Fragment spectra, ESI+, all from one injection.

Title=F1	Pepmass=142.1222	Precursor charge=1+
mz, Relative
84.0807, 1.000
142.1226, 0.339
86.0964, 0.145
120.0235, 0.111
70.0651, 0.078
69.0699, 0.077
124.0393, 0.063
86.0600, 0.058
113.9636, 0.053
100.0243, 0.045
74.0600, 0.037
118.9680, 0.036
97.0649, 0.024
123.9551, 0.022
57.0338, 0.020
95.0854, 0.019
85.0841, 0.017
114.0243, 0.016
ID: Likely formula C8H15NO ([M+H]+, ion C8H16NO+). Estimated probability 0.70. RT = 1.6 min.
Candidates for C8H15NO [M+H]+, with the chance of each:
Pelletierine, CC(=O)CC1CCCCN1: 0.08
Hygrine, CC(=O)CC1CCCN1C: 0.06
none of these: 0.86
Assigned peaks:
69.0699 = C5H9+ loss of C3H7NO
70.0651 = C4H8N+ loss of C4H8O
84.0807 = C5H10N+ loss of C3H6O
86.0600 = C4H8NO+ loss of C4H8
86.0964 = C5H12N+ loss of C3H4O
142.1226 = C8H16NO+ precursor

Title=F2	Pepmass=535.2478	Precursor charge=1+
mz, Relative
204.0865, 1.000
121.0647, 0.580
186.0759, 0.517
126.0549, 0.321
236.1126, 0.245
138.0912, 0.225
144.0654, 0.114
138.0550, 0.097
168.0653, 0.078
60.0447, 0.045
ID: Tentative formulas, best first: C23H39N2O12+ (score 0.85, explains 100%). Assuming C23H39N2O12+: fragments: 236.1126 C9H18NO6+, 204.0865 C8H14NO5+, 186.0759 C8H12NO4+, 168.0653 C8H10NO3+, 144.0654 C6H10NO3+, 138.0912 C8H12NO+, 138.0550 C7H8NO2+, 126.0549 C6H8NO2+, 121.0647 C8H9O+, 60.0447 C2H6NO+. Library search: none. RT = 1.6 min

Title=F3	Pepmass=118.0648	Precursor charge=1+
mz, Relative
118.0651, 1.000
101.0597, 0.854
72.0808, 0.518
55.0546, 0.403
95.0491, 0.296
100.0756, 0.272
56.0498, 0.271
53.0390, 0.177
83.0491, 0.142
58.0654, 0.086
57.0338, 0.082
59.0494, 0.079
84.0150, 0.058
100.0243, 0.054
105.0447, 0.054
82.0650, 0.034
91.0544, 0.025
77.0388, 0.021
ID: Best ion formula, uncertain: C8H8N+. This ion alone may not settle the call. Some main peaks are unassigned, so the spectrum may be mixed. RT = 1.7 min

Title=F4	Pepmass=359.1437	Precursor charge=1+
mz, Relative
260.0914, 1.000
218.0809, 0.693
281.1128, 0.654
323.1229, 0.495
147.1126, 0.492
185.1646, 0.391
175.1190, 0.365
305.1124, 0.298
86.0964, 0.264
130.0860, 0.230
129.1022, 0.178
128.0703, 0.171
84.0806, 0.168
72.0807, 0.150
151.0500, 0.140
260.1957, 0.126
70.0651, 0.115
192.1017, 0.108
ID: Likely formula C15H22N2O8 ([M+H]+, ion C15H23N2O8+). A better scan would help confirm this. Estimated probability 0.83. RT = 1.7 min.
Assigned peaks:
70.0651 = C4H8N+
72.0807 = C4H10N+
84.0806 = C5H10N+
86.0964 = C5H12N+
128.0703 = C6H10NO2+
129.1022 = C6H13N2O+
130.0860 = C6H12NO2+
147.1126 = C6H15N2O2+
151.0500 = C7H7N2O2+
192.1017 = C11H14NO2+
218.0809 = C12H12NO3+
260.0914 = C14H14NO4+ loss of CH9NO4
281.1128 = C13H17N2O5+ loss of C2H6O3
305.1124 = C15H17N2O5+ loss of 3 H2O
323.1229 = C15H19N2O6+ loss of 2 H2O

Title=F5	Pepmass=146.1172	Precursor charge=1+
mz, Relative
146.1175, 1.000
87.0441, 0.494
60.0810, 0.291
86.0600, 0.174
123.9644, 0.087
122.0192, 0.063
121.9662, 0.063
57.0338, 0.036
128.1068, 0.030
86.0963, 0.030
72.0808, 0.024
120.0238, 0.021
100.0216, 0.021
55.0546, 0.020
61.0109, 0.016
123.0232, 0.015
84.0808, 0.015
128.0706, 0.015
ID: The ion is C7H16NO2+. A better scan would help confirm this. Estimated probability 0.97. RT = 1.8 min.
Candidates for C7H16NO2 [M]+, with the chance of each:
Acetylcholine, CC(=O)OCC[N+](C)(C)C: 0.12
Deoxycarnitine, C[N+](C)(C)CCCC(=O)O: 0.07
oxapropanium, C[N+](C)(C)CC1COCO1: 0.03
none of these: 0.78
Assigned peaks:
55.0546 = C4H7+ loss of C3H9NO2
57.0338 = C3H5O+ loss of C4H11NO
60.0810 = C3H10N+ loss of C4H6O2
72.0808 = C4H10N+ loss of C3H6O2
86.0600 = C4H8NO+ loss of C3H8O
86.0963 = C5H12N+ loss of C2H4O2
87.0441 = C4H7O2+ loss of C3H9N
128.1068 = C7H14NO+ loss of H2O
146.1175 = C7H16NO2+ precursor

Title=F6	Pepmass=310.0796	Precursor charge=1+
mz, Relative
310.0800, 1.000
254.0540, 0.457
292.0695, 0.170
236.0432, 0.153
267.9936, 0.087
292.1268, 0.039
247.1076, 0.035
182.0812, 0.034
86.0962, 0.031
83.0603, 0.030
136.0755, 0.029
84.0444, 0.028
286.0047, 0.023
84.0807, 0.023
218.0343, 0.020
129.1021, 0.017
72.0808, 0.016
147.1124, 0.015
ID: Precursor loses H2O to 292.0695. Low-mass fragments fit 136.0755 C8H10NO+, 86.0962 C5H12N+, 84.0444 C4H6NO+, 83.0603 C4H7N2+. No formula scored well. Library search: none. RT = 1.8 min

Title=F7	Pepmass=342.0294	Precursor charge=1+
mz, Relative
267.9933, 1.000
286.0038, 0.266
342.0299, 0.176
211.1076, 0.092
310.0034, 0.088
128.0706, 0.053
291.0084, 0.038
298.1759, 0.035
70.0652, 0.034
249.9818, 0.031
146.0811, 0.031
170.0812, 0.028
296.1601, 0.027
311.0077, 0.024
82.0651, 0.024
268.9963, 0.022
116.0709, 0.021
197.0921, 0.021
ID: Tentative formulas, best first: C9H12NO13+ (score 0.84, explains 66%); C13H13ClN3O4S+ (score 0.09, explains 68%). The first would be C9H11NO13 as [M+H]+. Assuming C9H12NO13+: fragment formulas: 310.0034 C8H8NO12+, 286.0038 C6H8NO12+, 267.9933 C6H6NO11+. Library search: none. RT = 1.8 min

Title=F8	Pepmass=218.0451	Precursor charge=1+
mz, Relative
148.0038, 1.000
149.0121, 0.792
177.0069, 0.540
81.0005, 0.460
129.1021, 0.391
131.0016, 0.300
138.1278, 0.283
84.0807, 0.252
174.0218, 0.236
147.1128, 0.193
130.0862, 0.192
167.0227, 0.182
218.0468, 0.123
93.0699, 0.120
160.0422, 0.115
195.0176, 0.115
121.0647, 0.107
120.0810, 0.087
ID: Likely formula C6H13NO4S ([M+Na]+, ion C6H13NNaO4S+). This ion alone may not settle the call. Estimated probability 0.90. RT = 1.8 min.
Assigned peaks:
81.0005 = CH5O2S+
84.0807 = C5H10N+
130.0862 = C6H12NO2+ loss of HNaO2S
148.0038 = C2H7NNaO3S+ loss of C4H6O
160.0422 = C6H10NO2S+ loss of H3NaO2
218.0468 = C6H13NNaO4S+ precursor

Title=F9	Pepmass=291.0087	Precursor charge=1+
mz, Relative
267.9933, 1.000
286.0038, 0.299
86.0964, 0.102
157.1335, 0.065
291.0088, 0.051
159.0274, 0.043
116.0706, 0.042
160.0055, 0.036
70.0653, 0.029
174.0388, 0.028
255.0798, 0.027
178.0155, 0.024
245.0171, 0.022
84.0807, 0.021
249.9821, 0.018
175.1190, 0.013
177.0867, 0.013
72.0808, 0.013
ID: Low-mass fragments fit 86.0964 C5H12N+. No formula scored well. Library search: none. RT = 1.9 min

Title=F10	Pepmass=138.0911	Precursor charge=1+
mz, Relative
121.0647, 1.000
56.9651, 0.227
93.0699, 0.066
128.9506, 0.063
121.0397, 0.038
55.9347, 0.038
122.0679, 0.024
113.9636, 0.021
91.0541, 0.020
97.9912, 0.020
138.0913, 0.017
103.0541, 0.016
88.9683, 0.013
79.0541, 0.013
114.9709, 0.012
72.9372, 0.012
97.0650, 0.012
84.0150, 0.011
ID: The ion is C8H12NO+. A better scan would help confirm this. Estimated probability 0.95. RT = 2.0 min.
Assigned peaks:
93.0699 = C7H9+ loss of CH3NO
121.0647 = C8H9O+ loss of NH3
138.0913 = C8H12NO+ precursor

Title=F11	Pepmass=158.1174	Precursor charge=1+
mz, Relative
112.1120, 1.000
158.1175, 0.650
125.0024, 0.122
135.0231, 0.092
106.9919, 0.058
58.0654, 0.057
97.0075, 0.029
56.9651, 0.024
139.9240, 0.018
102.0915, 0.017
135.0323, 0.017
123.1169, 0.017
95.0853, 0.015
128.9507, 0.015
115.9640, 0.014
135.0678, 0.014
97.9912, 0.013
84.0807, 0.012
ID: Best ion formula, uncertain: C8H16NO2+. May be an in-source fragment. Estimated probability 0.79. RT = 2.1 min.
Assigned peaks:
58.0654 = C3H8N+
112.1120 = C7H14N+ loss of CH2O2
158.1175 = C8H16NO2+ precursor

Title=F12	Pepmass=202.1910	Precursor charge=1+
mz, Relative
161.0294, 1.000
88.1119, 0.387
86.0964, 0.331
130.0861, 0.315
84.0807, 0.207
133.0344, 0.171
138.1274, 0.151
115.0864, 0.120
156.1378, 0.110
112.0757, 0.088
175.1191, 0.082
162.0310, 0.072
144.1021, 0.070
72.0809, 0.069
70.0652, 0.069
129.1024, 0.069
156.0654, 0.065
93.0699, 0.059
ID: Low-mass fragments fit 156.1378 C9H18NO+, 129.1024 C6H13N2O+, 115.0864 C5H11N2O+, 88.1119 C5H14N+, 86.0964 C5H12N+, 84.0807 C5H10N+, 72.0809 C4H10N+, 70.0652 C4H8N+. No formula scored well. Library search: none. RT = 2.1 min

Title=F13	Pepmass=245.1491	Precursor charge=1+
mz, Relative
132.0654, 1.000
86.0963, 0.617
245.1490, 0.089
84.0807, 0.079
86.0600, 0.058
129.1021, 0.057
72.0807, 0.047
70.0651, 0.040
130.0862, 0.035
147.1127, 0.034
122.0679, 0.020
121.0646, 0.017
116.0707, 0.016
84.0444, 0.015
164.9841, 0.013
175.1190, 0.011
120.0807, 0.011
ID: Tentatively CC(C)CC(N)C(=O)N1CC(O)CC1C(=O)O or a related isomer (C11H20N2O4, [M+H]+). Class: Carboxylic acids and derivatives. Estimated probability 0.69. RT = 2.2 min.
Candidates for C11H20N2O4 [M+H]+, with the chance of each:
CC(C)CC(N)C(=O)N1CC(O)CC1C(=O)O: 0.69
isoleucyl-hydroxyproline, CCC(C)C(N)C(=O)N1CC(O)CC1C(=O)O: 0.13
none of these: 0.18
Assigned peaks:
70.0651 = C4H8N+
72.0807 = C4H10N+
84.0807 = C5H10N+
86.0600 = C4H8NO+
86.0963 = C5H12N+
129.1021 = C6H13N2O+
132.0654 = C5H10NO3+
245.1490 = C11H21N2O4+ precursor

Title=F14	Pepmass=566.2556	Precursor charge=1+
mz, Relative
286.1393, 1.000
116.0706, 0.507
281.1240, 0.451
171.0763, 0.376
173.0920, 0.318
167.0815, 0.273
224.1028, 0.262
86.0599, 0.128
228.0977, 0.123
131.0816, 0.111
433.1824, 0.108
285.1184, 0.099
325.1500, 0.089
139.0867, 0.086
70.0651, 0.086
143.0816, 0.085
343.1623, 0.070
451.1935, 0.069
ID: Best ion formula, uncertain: C24H36N7O9+. A better scan would help confirm this. Estimated probability 0.75. RT = 2.2 min.
Assigned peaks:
70.0651 = C4H8N+
86.0599 = C4H8NO+
116.0706 = C5H10NO2+
131.0816 = C5H11N2O2+
139.0867 = C7H11N2O+
143.0816 = C6H11N2O2+
167.0815 = C8H11N2O2+
171.0763 = C7H11N2O3+
173.0920 = C7H13N2O3+
224.1028 = C10H14N3O3+
228.0977 = C9H14N3O4+
286.1393 = C12H20N3O5+
433.1824 = C19H25N6O6+
451.1935 = C19H27N6O7+

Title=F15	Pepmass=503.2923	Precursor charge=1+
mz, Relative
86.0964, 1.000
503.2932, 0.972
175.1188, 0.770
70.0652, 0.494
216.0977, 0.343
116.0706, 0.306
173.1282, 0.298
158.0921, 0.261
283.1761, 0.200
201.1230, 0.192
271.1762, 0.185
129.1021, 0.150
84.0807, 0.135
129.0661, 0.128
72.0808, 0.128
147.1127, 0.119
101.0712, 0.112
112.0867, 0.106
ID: Low-mass fragments fit 173.1282 C8H17N2O2+, 158.0921 C6H12N3O2+, 147.1127 C6H15N2O2+, 129.1021 C6H13N2O+, 129.0661 C5H9N2O2+, 116.0706 C5H10NO2+, 112.0867 C5H10N3+, 101.0712 C4H9N2O+, 86.0964 C5H12N+, 84.0807 C5H10N+, 72.0808 C4H10N+, 70.0652 C4H8N+. Tentative formulas, best first: C20H39N8O7+ (score 0.23, explains 100%). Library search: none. RT = 2.2 min

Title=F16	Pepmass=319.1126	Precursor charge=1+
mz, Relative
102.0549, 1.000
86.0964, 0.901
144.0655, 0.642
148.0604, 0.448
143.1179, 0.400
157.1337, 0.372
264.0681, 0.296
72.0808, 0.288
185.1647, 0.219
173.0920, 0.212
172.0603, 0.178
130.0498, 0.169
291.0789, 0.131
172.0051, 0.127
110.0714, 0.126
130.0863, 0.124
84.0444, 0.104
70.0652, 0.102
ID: Likely formula C12H18N2O8 ([M+H]+, ion C12H19N2O8+). Class: Carboxylic acids and derivatives. Estimated probability 0.76. RT = 2.2 min.
Candidates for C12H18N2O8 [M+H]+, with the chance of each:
CC(=O)NC(CCC(=O)O)C(=O)NC(CCC(=O)O)C(=O)O: 0.34
2-[(1-carboxy-4-oxopentyl)carbamoylamino]pentanedioic acid, CC(=O)CCC(NC(=O)NC(CCC(=O)O)C(=O)O)C(=O)O: 0.04
none of these: 0.62
Assigned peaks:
70.0652 = C4H8N+
72.0808 = C4H10N+
84.0444 = C4H6NO+
86.0964 = C5H12N+
102.0549 = C4H8NO2+
130.0498 = C5H8NO3+
130.0863 = C6H12NO2+
143.1179 = C7H15N2O+
144.0655 = C6H10NO3+
148.0604 = C5H10NO4+
157.1337 = C8H17N2O+
172.0603 = C7H10NO4+
173.0920 = C7H13N2O3+

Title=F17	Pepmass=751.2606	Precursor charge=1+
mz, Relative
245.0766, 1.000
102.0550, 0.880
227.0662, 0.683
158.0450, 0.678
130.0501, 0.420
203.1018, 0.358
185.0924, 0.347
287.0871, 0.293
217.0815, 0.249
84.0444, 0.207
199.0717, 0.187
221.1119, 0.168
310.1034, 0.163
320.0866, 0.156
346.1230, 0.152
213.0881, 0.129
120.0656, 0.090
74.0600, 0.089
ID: Low-mass fragments fit 158.0450 C6H8NO4+, 130.0501 C5H8NO3+, 120.0656 C4H10NO3+, 102.0550 C4H8NO2+, 84.0444 C4H6NO+, 74.0600 C3H8NO+. No formula scored well. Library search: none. RT = 2.2 min

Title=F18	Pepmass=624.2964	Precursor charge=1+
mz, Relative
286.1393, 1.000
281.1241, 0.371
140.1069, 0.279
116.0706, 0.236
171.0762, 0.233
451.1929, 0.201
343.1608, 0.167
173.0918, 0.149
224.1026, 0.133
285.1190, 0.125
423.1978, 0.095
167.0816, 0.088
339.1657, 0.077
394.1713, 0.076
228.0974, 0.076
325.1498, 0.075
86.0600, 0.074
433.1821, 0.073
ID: Best ion formula, uncertain: C27H42N7O10+. The call may need more than this one scan. Estimated probability 0.59. RT = 2.3 min.
Assigned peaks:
86.0600 = C4H8NO+
116.0706 = C5H10NO2+
140.1069 = C8H14NO+
167.0816 = C8H11N2O2+
171.0762 = C7H11N2O3+
173.0918 = C7H13N2O3+
224.1026 = C10H14N3O3+
228.0974 = C9H14N3O4+
281.1241 = C12H17N4O4+
285.1190 = C11H17N4O5+
286.1393 = C12H20N3O5+
451.1929 = C19H27N6O7+

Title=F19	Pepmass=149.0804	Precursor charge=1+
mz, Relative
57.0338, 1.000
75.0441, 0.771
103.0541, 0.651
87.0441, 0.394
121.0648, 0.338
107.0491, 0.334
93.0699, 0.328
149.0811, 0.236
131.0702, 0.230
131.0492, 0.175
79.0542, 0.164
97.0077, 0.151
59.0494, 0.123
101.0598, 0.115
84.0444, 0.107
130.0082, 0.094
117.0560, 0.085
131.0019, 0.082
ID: Best ion formula, uncertain: C6H13O4+. Estimated probability 0.78. RT = 2.3 min.
Assigned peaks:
57.0338 = C3H5O+ loss of C3H8O3
59.0494 = C3H7O+ loss of C3H6O3
75.0441 = C3H7O2+ loss of C3H6O2
87.0441 = C4H7O2+ loss of C2H6O2
101.0598 = C5H9O2+ loss of CH4O2
131.0702 = C6H11O3+ loss of H2O
149.0811 = C6H13O4+ precursor

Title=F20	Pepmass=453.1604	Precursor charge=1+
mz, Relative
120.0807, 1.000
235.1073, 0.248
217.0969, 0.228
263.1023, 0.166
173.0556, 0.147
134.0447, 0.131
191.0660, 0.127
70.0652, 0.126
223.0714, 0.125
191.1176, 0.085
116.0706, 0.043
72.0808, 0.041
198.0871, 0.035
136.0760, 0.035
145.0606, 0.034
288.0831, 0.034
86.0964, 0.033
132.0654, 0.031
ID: Likely formula C19H24N4O9 ([M+H]+, ion C19H25N4O9+). Class: Polypeptides. Estimated probability 0.82. RT = 2.4 min.
Candidates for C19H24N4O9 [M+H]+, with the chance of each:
NC(Cc1ccccc1)C(=O)NC(CC(=O)O)C(=O)NCC(=O)NC(CC(=O)O)C(=O)O (in silico): 0.07
NC(Cc1ccccc1)C(=O)NC(CC(=O)O)C(=O)NC(CC(=O)O)C(=O)NCC(=O)O (in silico): 0.04
none of these: 0.89
Assigned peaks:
70.0652 = C4H8N+
72.0808 = C4H10N+
116.0706 = C5H10NO2+
120.0807 = C8H10N+
134.0447 = C4H8NO4+
173.0556 = C6H9N2O4+
191.0660 = C6H11N2O5+
191.1176 = C11H15N2O+
217.0969 = C12H13N2O2+
223.0714 = C10H11N2O4+
235.1073 = C12H15N2O3+
263.1023 = C13H15N2O4+

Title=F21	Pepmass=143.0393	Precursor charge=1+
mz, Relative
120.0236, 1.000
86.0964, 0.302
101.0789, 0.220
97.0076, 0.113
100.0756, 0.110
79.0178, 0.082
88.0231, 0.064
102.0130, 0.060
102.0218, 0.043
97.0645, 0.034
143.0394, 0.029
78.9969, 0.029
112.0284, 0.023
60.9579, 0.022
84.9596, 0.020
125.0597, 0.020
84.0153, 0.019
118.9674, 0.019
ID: No formula scored well. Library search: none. RT = 2.4 min

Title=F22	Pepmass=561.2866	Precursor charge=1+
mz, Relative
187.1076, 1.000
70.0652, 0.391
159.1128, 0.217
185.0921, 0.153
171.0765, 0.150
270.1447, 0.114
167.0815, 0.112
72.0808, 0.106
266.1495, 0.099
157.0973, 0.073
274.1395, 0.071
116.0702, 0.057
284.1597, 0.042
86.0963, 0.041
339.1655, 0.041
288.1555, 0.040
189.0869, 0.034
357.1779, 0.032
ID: Low-mass fragments fit 171.0765 C7H11N2O3+, 167.0815 C8H11N2O2+, 159.1128 C7H15N2O2+, 157.0973 C7H13N2O2+, 116.0702 C5H10NO2+, 72.0808 C4H10N+, 70.0652 C4H8N+. Tentative formulas, best first: C26H42N4NaO8+ (score 0.12, explains 100%). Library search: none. RT = 2.4 min

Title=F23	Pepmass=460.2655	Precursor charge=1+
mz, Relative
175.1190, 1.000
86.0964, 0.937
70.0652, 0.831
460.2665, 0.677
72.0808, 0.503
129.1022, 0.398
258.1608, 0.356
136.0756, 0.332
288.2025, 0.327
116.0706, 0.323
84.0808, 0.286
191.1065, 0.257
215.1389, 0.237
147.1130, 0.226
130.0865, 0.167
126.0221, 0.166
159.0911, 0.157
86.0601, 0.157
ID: Low-mass fragments fit 159.0911 C10H11N2+, 147.1130 C6H15N2O2+, 136.0756 C8H10NO+, 130.0865 C6H12NO2+, 129.1022 C6H13N2O+, 116.0706 C5H10NO2+, 86.0964 C5H12N+, 86.0601 C4H8NO+, 84.0808 C5H10N+, 72.0808 C4H10N+, 70.0652 C4H8N+. Tentative formulas, best first: C22H34N7O4+ (score 0.10, explains 96%). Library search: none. RT = 2.4 min

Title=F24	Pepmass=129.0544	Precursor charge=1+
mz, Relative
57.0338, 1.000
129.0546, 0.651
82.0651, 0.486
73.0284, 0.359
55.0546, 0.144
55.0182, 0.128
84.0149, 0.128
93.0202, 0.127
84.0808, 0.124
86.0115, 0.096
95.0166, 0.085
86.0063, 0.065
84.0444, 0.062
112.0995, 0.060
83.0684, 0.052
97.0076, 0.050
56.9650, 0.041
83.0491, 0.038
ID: Precursor loses C2H2O3 to 55.0546. Low-mass fragments fit 84.0444 C4H6NO+, 73.0284 C3H5O2+, 57.0338 C3H5O+, 55.0546 C4H7+, 55.0182 C3H3O+. No formula scored well. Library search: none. RT = 2.5 min

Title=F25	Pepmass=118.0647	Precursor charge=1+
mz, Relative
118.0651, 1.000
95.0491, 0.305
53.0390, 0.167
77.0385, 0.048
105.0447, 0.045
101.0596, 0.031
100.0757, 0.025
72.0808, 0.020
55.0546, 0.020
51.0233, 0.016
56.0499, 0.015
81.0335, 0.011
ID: The ion is C8H8N+. RT = 2.5 min

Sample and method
Source: Panthera tigris
Instrument: Q Exactive
Study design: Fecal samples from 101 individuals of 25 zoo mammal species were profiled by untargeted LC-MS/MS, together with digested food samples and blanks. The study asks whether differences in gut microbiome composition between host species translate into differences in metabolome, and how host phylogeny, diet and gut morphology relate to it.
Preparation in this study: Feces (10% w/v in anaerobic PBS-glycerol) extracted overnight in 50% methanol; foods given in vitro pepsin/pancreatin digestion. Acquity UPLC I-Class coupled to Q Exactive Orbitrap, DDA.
Sample metadata: material: feces; extract: 50% methanol; method: LC-MS/MS, Q Exactive, DDA
Dataset: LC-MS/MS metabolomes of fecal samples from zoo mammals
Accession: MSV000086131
